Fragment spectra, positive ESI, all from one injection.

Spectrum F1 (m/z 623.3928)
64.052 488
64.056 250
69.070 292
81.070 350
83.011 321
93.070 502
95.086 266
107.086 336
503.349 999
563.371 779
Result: Fragments with one fitting formula: 107.086 C8H11+, 95.086 C7H11+, 93.070 C7H9+, 81.070 C6H9+, 69.070 C5H9+. It comes off at 7.7 min.

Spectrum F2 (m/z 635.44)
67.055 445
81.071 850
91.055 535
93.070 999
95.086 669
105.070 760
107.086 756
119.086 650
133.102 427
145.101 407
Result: Fragments with one fitting formula: 119.086 C9H11+, 107.086 C8H11+, 105.070 C8H9+, 95.086 C7H11+, 93.070 C7H9+, 91.055 C7H7+, 81.071 C6H9+, 67.055 C5H7+. It comes off at 7.6 min.

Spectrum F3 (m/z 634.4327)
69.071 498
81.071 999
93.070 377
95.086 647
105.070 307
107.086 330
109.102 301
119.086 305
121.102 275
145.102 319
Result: Fragments with one fitting formula: 119.086 C9H11+, 109.102 C8H13+, 107.086 C8H11+, 105.070 C8H9+, 95.086 C7H11+, 93.070 C7H9+, 81.071 C6H9+, 69.071 C5H9+. It comes off at 7.7 min.

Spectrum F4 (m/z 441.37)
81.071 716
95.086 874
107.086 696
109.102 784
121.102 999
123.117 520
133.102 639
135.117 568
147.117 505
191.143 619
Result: Fragments with one fitting formula: 109.102 C8H13+, 107.086 C8H11+, 95.086 C7H11+, 81.071 C6H9+. It comes off at 7.6 min.

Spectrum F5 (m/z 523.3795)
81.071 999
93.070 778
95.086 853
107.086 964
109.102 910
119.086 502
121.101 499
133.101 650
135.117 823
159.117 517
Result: Fragments with one fitting formula: 159.117 C12H15+, 119.086 C9H11+, 109.102 C8H13+, 107.086 C8H11+, 95.086 C7H11+, 93.070 C7H9+, 81.071 C6H9+. It comes off at 7.6 min.

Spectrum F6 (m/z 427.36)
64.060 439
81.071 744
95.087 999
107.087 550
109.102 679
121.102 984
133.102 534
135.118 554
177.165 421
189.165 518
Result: Not annotated. It comes off at 7.5 min.

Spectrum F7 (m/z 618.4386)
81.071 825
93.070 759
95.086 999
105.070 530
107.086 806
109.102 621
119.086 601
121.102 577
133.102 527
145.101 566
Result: Fragments with one fitting formula: 119.086 C9H11+, 109.102 C8H13+, 107.086 C8H11+, 105.070 C8H9+, 95.086 C7H11+, 93.070 C7H9+, 81.071 C6H9+. It comes off at 7.6 min.

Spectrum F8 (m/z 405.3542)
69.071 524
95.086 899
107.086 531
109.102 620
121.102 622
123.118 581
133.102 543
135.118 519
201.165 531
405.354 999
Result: Fragments with one fitting formula: 109.102 C8H13+, 107.086 C8H11+, 95.086 C7H11+. It comes off at 7.7 min.

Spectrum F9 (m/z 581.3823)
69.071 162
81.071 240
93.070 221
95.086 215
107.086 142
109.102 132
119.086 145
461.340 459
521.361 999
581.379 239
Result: Fragments with one fitting formula: 119.086 C9H11+, 109.102 C8H13+, 107.086 C8H11+, 95.086 C7H11+, 93.070 C7H9+, 81.071 C6H9+, 69.071 C5H9+. It comes off at 7.6 min.

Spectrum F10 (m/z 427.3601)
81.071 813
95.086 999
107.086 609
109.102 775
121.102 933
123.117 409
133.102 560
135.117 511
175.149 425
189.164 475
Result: Fragments with one fitting formula: 109.102 C8H13+, 107.086 C8H11+, 95.086 C7H11+, 81.071 C6H9+. It comes off at 7.5 min.

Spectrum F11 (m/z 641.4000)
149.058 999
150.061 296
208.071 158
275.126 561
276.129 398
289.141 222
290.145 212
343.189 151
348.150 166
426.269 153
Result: No annotation. It comes off at 7.6 min.

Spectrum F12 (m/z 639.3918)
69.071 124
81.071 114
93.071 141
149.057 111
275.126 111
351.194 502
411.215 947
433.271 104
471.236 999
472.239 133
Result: Fragments with one fitting formula: 93.071 C7H9+, 81.071 C6H9+, 69.071 C5H9+. It comes off at 7.7 min.

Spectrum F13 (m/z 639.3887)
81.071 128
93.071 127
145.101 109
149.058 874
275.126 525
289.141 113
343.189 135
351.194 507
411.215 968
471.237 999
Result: Fragments with one fitting formula: 93.071 C7H9+, 81.071 C6H9+. It comes off at 7.6 min.

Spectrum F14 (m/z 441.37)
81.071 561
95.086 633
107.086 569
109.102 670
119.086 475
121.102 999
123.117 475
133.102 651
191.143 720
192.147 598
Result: Fragments with one fitting formula: 119.086 C9H11+, 109.102 C8H13+, 107.086 C8H11+, 95.086 C7H11+, 81.071 C6H9+. It comes off at 7.6 min.

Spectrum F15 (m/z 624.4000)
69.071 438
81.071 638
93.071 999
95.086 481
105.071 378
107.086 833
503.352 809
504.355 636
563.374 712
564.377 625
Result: Fragments with one fitting formula: 107.086 C8H11+, 105.071 C8H9+, 95.086 C7H11+, 93.071 C7H9+, 81.071 C6H9+, 69.071 C5H9+. It comes off at 7.5 min.

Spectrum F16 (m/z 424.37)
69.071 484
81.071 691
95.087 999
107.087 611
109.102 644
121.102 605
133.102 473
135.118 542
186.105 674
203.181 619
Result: Fragments with one fitting formula: 109.102 C8H13+. It comes off at 7.6 min.

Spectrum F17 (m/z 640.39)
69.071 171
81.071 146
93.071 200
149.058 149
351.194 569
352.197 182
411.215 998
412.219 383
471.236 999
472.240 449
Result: Ion C36H56NaO8+, likely [M+Na]+ of C36H56O8; structure open. What was isolated is the M+1 isotope of that ion. It comes off at 7.7 min.

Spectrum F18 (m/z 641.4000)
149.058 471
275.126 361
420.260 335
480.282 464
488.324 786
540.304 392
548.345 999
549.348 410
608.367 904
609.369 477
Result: No confident match or formula. It comes off at 7.5 min.

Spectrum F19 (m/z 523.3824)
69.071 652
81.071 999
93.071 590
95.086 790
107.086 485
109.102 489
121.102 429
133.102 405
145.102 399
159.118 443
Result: Fragments with one fitting formula: 159.118 C12H15+, 109.102 C8H13+, 107.086 C8H11+, 95.086 C7H11+, 93.071 C7H9+, 81.071 C6H9+. It comes off at 7.7 min.

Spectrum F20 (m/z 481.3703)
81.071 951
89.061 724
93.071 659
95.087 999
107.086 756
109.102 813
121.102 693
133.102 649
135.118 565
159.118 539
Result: Fragments with one fitting formula: 159.118 C12H15+, 109.102 C8H13+, 107.086 C8H11+, 95.087 C7H11+, 93.071 C7H9+, 89.061 C4H9O2+, 81.071 C6H9+. It comes off at 7.7 min.

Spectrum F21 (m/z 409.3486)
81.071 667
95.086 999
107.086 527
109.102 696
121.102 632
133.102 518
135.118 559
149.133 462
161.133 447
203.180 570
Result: Fragments with one fitting formula: 161.133 C12H17+, 149.133 C11H17+, 109.102 C8H13+, 107.086 C8H11+, 95.086 C7H11+, 81.071 C6H9+. It comes off at 7.5 min.

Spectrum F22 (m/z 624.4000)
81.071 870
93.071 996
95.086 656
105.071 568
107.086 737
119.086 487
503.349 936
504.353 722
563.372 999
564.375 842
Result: Fragments with one fitting formula: 119.086 C9H11+, 107.086 C8H11+, 105.071 C8H9+, 95.086 C7H11+, 93.071 C7H9+, 81.071 C6H9+. It comes off at 7.6 min.

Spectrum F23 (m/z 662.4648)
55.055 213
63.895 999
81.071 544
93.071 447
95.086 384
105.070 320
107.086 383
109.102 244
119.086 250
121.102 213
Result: Fragments with one fitting formula: 119.086 C9H11+, 109.102 C8H13+, 107.086 C8H11+, 105.070 C8H9+, 95.086 C7H11+, 93.071 C7H9+, 81.071 C6H9+. It comes off at 7.5 min.

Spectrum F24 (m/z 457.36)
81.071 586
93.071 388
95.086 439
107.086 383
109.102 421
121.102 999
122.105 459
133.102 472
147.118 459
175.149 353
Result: Fragments with one fitting formula: 109.102 C8H13+, 107.086 C8H11+, 95.086 C7H11+, 93.071 C7H9+, 81.071 C6H9+. It comes off at 7.5 min.

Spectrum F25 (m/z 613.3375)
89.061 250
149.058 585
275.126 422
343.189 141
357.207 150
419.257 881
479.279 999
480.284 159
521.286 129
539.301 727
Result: Fragments with one fitting formula: 89.061 C4H9O2+. It comes off at 7.5 min.

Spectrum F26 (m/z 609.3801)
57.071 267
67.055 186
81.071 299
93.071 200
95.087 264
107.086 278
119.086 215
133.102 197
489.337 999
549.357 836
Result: Fragments with one fitting formula: 119.086 C9H11+, 107.086 C8H11+, 93.071 C7H9+, 67.055 C5H7+, 57.071 C4H9+. It comes off at 7.7 min.

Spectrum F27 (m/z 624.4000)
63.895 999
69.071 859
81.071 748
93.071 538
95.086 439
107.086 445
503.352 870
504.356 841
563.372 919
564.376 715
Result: Fragments with one fitting formula: 107.086 C8H11+, 95.086 C7H11+, 93.071 C7H9+, 81.071 C6H9+. It comes off at 7.6 min.

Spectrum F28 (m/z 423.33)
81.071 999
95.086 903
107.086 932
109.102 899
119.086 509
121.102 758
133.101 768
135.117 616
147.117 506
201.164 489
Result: Fragments with one fitting formula: 119.086 C9H11+, 109.102 C8H13+, 107.086 C8H11+, 95.086 C7H11+, 81.071 C6H9+. It comes off at 7.6 min.

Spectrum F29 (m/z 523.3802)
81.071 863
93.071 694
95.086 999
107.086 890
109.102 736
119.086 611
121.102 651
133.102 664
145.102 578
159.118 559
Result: Fragments with one fitting formula: 159.118 C12H15+, 119.086 C9H11+, 109.102 C8H13+, 107.086 C8H11+, 95.086 C7H11+, 93.071 C7H9+, 81.071 C6H9+. It comes off at 7.5 min.

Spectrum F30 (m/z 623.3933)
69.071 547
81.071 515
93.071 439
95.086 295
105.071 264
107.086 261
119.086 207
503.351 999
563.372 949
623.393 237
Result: Fragments with one fitting formula: 119.086 C9H11+, 107.086 C8H11+, 105.071 C8H9+, 95.086 C7H11+, 93.071 C7H9+, 81.071 C6H9+, 69.071 C5H9+. It comes off at 7.6 min.

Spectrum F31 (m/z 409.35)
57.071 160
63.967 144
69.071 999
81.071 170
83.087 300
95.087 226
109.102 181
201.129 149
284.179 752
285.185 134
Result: Fragments with one fitting formula: 95.087 C7H11+, 83.087 C6H11+, 81.071 C6H9+. It comes off at 7.7 min.

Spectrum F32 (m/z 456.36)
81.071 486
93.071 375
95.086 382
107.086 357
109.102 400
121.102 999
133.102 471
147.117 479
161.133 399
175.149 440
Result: Fragments with one fitting formula: 161.133 C12H17+, 109.102 C8H13+, 107.086 C8H11+, 95.086 C7H11+, 93.071 C7H9+, 81.071 C6H9+. It comes off at 7.5 min.

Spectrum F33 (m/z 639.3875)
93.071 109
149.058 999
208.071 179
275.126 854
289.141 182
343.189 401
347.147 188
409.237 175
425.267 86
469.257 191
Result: Fragments with one fitting formula: 93.071 C7H9+. It comes off at 7.6 min.

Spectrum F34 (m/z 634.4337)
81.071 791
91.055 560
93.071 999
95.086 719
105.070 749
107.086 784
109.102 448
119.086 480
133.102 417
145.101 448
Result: Fragments with one fitting formula: 119.086 C9H11+, 109.102 C8H13+, 107.086 C8H11+, 105.070 C8H9+, 95.086 C7H11+, 93.071 C7H9+, 91.055 C7H7+, 81.071 C6H9+. It comes off at 7.6 min.

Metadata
Sample origin: Euphorbiaceae
Mass spectrometer: Q-Exactive Plus
Preparation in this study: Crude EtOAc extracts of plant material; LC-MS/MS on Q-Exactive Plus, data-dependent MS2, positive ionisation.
Material: plant crude extract
Method: Q-Exactive Plus, ddMS2, positive mode
Setting: New Caledonia
Extract: ethyl acetate
Study: New Caledonian Euphorbiaceae part2
